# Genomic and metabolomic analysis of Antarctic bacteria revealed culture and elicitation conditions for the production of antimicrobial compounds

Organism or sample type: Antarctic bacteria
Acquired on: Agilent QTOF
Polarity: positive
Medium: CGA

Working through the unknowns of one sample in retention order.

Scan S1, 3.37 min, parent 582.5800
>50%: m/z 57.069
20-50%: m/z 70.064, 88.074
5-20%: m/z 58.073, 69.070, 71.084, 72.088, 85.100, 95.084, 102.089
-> Candidate ion formulas, none certain: C37H76NO3+ 0.78. The first would be C37H75NO3 as [M+H]+. Assuming C37H76NO3+: fragment formulas: 102.089 C5H12NO+, 95.084 C7H11+, 88.074 C4H10NO+, 85.100 C6H13+, 71.084 C5H11+, 70.064 C4H8N+, 69.070 C5H9+, 57.069 C4H9+.

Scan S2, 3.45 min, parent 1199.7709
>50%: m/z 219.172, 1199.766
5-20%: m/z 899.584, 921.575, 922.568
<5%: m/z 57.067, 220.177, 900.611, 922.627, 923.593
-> [M+Na]+ of C73H108O12, probably Antioxidant 1010, CC(C)(C)c1cc(CCC(=O)OCC(COC(=O)CCc2cc(C(C)(C)C)c(O)c(C(C)(C)C)c2)(COC(=O)CCc2cc(C(C)(C)C)c(O)c(C(C)(C)C)c2)COC(=O)CCc2cc(C(C)(C)C)c(O)c(C(C)(C)C)c2)cc(C(C)(C)C)c1O. Likely class: Carboxylic acids and derivatives. Estimated probability 0.86.
Structure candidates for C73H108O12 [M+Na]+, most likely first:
Antioxidant 1010, CC(C)(C)c1cc(CCC(=O)OCC(COC(=O)CCc2cc(C(C)(C)C)c(O)c(C(C)(C)C)c2)(COC(=O)CCc2cc(C(C)(C)C)c(O)c(C(C)(C)C)c2)COC(=O)CCc2cc(C(C)(C)C)c(O)c(C(C)(C)C)c2)cc(C(C)(C)C)c1O, p=0.86
something else, p=0.14

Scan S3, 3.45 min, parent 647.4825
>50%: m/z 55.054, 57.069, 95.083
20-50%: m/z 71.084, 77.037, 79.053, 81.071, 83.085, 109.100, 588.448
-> Low-mass fragments fit 83.085 C6H11+, 81.071 C6H9+, 71.084 C5H11+, 57.069 C4H9+, 55.054 C4H7+.
